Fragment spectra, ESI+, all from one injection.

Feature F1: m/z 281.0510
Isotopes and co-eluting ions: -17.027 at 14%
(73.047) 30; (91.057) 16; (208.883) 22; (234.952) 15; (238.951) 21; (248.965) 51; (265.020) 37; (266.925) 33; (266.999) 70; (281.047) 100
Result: Reads as siloxane background ion. This scan alone may not settle the call. Confidence 0.93. It comes off at 317 s. Energy setting: 32.

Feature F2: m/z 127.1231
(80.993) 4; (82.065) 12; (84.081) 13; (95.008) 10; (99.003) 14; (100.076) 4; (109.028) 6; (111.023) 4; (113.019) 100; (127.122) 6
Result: Ion formula probably C7H15N2+. The call may need more than this one scan. Much of the strong signal is not assigned to this ion. The spectrum may be mixed. It comes off at 320 s. Energy setting: 32.

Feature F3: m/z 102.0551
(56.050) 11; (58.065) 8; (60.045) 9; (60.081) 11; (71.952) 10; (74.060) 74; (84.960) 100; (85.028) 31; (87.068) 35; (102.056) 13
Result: Ion C4H8NO2+, likely [M+H]+ of C4H7NO2; structure open. The spectrum may be mixed. It comes off at 316 s. Energy setting: 32.

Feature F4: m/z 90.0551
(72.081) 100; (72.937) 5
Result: Ion formula probably C3H8NO2+. Much of the strong signal is not assigned to this ion. The spectrum may be mixed. It comes off at 317 s. Energy setting: 32.

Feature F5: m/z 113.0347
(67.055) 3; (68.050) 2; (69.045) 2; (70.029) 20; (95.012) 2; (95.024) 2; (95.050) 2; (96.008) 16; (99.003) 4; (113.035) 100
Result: [M+H]+ of C4H4N2O2; best candidate, uncertain: Uracil, O=c1cc[nH]c(=O)[nH]1. Confidence 0.66. The spectrum may be mixed. It comes off at 318 s. Energy setting: 32.
Fragment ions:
  69.045 C3H5N2+ (loss of CO2)
  70.029 C3H4NO+ (loss of HNCO)
  95.024 C4H3N2O+ (loss of H2O)
  96.008 C4H2NO2+ (loss of NH3)
  113.035 C4H5N2O2+ precursor
Ranked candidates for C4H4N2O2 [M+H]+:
  Uracil, O=c1cc[nH]c(=O)[nH]1, p=66%
  not listed, p=34%

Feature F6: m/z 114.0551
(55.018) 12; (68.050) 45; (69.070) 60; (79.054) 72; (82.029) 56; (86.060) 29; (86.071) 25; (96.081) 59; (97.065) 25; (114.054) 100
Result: Ion C5H8NO2+, likely [M+H]+ of C5H7NO2; structure open. The spectrum may be mixed. It comes off at 320 s. Energy setting: 32.

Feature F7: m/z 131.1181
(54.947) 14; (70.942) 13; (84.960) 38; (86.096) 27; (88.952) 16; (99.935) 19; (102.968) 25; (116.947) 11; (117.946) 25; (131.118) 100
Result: Reads as inorganic or metal-containing ion. Confidence 0.80. The spectrum may be mixed. It comes off at 320 s. Energy setting: 32.

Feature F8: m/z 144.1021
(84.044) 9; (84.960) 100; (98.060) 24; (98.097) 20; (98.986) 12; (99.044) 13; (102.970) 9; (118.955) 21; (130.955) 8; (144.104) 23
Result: Composition C7H14NO2+; not identified further. The spectrum may be mixed. It comes off at 318 s. Energy setting: 32.

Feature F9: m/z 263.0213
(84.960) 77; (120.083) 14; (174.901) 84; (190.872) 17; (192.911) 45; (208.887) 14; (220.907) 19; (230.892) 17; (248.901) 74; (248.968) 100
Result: Reads as inorganic or metal-containing ion. Confidence 0.65. The spectrum may be mixed. It comes off at 319 s. Energy setting: 32.

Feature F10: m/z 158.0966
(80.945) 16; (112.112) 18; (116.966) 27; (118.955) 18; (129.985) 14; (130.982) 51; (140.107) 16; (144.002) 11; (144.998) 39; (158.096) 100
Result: No formula scored well. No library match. The spectrum may be mixed. It comes off at 318 s. Energy setting: 32.

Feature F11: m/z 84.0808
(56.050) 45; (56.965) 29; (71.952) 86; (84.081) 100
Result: Composition C5H10N+; not identified further. The spectrum may be mixed. It comes off at 316 s. Energy setting: 32.

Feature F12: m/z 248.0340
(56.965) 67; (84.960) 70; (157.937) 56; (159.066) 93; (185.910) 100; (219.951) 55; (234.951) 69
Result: Reads as inorganic or metal-containing ion. Confidence 0.80. It comes off at 319 s. Energy setting: 32.

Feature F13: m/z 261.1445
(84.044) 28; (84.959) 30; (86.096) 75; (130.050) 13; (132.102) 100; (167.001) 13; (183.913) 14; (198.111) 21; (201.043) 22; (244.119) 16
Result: [M+H]+ of C11H20N2O5; a weak lead is gamma-Glutamylleucine, CC(C)CC(NC(=O)CCC(N)C(=O)O)C(=O)O or something close to it. Class: Carboxylic acids and derivatives. Confidence 0.55. The spectrum may be mixed. It comes off at 319 s. Energy setting: 32.
Fragment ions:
  84.044 C4H6NO+ (loss of C7H15NO4)
  86.096 C5H12N+ (loss of C6H9NO5)
  130.050 C5H8NO3+ (loss of C6H13NO2)
  132.102 C6H14NO2+ (loss of C5H7NO3)
  244.119 C11H18NO5+ (loss of NH3)
Ranked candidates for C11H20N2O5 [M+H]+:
  gamma-Glutamylleucine, CC(C)CC(NC(=O)CCC(N)C(=O)O)C(=O)O, p=55%
  gamma-Glu-Ile, CCC(C)C(NC(=O)CCC(N)C(=O)O)C(=O)O, p=15%
  2-[[(4S)-4-amino-4-carboxybutanoyl]amino]hexanoic acid, CCCCC(NC(=O)CCC(N)C(=O)O)C(=O)O, p=8%
  not listed, p=22%

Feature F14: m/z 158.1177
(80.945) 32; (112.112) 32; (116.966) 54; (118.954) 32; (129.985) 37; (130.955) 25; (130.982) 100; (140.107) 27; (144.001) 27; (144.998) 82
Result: Composition C8H16NO2+; not identified further. This scan alone may not settle the call. The spectrum may be mixed. It comes off at 318 s. Energy setting: 32.

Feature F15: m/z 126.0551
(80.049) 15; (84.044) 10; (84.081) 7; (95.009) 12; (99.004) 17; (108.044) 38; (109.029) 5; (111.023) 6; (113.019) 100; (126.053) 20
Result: Ion formula probably C6H8NO2+. Much of the strong signal is not assigned to this ion. The spectrum may be mixed. It comes off at 320 s. Energy setting: 32.

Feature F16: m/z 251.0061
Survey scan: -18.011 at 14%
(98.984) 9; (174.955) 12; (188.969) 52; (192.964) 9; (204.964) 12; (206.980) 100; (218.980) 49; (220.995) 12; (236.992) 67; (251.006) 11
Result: Reads as inorganic or metal-containing ion. Confidence 0.80. It comes off at 319 s. Energy setting: 32.

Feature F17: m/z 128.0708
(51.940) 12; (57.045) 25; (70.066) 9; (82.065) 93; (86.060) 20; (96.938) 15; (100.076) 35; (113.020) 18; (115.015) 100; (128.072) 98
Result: Composition C6H10NO2+; not identified further. The spectrum may be mixed. It comes off at 318 s. Energy setting: 32.

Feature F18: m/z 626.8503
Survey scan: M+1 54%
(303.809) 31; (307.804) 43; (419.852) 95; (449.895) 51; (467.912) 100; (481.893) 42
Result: Reads as inorganic or metal-containing ion. Confidence 0.80. It comes off at 318 s. Energy setting: 32.

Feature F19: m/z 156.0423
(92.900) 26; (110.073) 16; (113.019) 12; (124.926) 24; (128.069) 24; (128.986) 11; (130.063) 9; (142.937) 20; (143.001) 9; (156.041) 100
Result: No formula scored well. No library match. The spectrum may be mixed. It comes off at 320 s. Energy setting: 32.

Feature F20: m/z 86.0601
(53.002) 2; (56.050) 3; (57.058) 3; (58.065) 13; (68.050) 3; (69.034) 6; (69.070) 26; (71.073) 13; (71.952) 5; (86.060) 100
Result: Ion C4H8NO+, likely [M+H]+ of C4H7NO; structure open. The spectrum may be mixed. It comes off at 318 s. Energy setting: 32.

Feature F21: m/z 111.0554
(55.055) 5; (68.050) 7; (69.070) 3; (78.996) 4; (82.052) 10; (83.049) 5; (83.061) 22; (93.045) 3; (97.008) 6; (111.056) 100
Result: Ion C5H7N2O+, likely [M+H]+ of C5H6N2O; structure open. Confidence 0.79. The spectrum may be mixed. It comes off at 320 s. Energy setting: 32.
Fragment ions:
  55.055 C4H7+ (loss of CN2O)
  68.050 C4H6N+ (loss of HNCO)
  83.061 C4H7N2+ (loss of CO)
  93.045 C5H5N2+ (loss of H2O)
  111.056 C5H7N2O+ precursor
Ranked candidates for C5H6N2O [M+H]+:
  Imidazole-4-acetaldehyde, O=CCc1c[nH]cn1, p=25%
  not listed, p=75%

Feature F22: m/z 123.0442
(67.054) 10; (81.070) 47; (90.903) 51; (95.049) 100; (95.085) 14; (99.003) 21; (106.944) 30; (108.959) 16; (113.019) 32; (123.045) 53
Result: Ion C7H7O2+, likely [M+H]+ of C7H6O2; structure open. The spectrum may be mixed. It comes off at 317 s. Energy setting: 32.

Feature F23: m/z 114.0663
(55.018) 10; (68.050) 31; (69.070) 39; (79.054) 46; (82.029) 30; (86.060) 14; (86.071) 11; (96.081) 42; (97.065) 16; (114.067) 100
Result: Ion C4H8N3O+, likely [M+H]+ of C4H7N3O; structure open. The spectrum may be mixed. It comes off at 317 s. Energy setting: 32.

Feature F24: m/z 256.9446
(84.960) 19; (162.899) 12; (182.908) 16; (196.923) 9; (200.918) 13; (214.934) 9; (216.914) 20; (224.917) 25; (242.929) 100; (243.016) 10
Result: Reads as inorganic or metal-containing ion. Confidence 0.80. It comes off at 319 s. Energy setting: 32.

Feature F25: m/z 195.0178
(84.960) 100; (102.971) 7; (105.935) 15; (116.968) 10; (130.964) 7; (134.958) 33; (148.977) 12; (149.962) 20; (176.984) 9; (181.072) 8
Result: Reads as inorganic or metal-containing ion. Confidence 0.80. The spectrum may be mixed. It comes off at 319 s. Energy setting: 32.

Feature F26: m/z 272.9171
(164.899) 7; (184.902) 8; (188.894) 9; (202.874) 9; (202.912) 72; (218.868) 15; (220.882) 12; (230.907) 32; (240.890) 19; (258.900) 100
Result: Reads as inorganic or metal-containing ion. Confidence 0.80. It comes off at 318 s. Energy setting: 32.

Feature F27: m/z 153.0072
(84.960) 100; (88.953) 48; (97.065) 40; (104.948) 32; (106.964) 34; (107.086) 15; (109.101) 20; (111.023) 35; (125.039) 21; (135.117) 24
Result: No formula scored well. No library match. The spectrum may be mixed. It comes off at 318 s. Energy setting: 32.

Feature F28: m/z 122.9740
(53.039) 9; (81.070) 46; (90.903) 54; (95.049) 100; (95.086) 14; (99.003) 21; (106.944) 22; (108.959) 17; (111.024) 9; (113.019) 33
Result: No formula scored well. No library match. The spectrum may be mixed. It comes off at 318 s. Energy setting: 32.

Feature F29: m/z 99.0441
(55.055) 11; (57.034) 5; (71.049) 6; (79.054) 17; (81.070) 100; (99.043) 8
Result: Ion C5H7O2+, likely [M+H]+ of C5H6O2; structure open. The spectrum may be mixed. It comes off at 320 s. Energy setting: 32.

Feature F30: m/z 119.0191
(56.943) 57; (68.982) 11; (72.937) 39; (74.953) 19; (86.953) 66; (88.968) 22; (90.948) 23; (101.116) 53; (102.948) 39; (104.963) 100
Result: Reads as inorganic or metal-containing ion. Confidence 0.80. The spectrum may be mixed. It comes off at 317 s. Energy setting: 32.

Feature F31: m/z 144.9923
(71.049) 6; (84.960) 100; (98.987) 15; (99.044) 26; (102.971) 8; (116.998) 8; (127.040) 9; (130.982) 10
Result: Reads as inorganic or metal-containing ion. Confidence 0.80. The spectrum may be mixed. It comes off at 319 s. Energy setting: 32.

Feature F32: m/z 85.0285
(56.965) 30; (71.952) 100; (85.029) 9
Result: Ion formula probably C4H5O2+. This ion alone may not settle the call. The spectrum may be mixed. It comes off at 320 s. Energy setting: 32.

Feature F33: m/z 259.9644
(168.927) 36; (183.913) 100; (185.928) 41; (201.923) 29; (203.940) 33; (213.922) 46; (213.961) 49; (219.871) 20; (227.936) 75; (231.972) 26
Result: Reads as inorganic or metal-containing ion. Confidence 0.80. The spectrum may be mixed. It comes off at 317 s. Energy setting: 32.

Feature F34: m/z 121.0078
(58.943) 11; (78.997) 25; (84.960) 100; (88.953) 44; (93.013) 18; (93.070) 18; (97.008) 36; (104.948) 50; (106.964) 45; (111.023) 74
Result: Reads as inorganic or metal-containing ion. Confidence 0.80. The spectrum may be mixed. It comes off at 318 s. Energy setting: 32.

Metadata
Source: Homo sapiens
Instrument: Thermo Q Exactive HF-X Orbitrap
Study design: Pilot study testing the feasibility of untargeted metabolomics on human seminal plasma from a cohort on environmental effects on sperm and development. Samples are grouped by semen quality and live birth outcome, alongside NIST plasma reference material and pooled QC samples.
This injection: run type: standard; material: NIST SRM 1950 blood plasma; chromatography: Reversed phase; Acquity UPLC HSS T3 C18 (100 x 2.1mm, 1.8um)
Dataset: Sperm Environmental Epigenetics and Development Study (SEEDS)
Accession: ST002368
